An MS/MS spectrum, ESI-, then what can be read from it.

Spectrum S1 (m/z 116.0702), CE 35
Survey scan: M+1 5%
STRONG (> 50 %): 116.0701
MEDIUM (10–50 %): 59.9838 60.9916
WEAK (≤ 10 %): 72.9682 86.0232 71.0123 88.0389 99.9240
Neutral losses: C2H4 to 88.0389, C2H7N to 71.0123. It comes off at 278 s.

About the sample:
Source: Mus musculus
MS platform: Thermo Q Exactive Orbitrap
Material: placenta
Method: HILIC, polarity switching, 13C-glucose tracing
Genotype: Akita (diabetic dam)
Sample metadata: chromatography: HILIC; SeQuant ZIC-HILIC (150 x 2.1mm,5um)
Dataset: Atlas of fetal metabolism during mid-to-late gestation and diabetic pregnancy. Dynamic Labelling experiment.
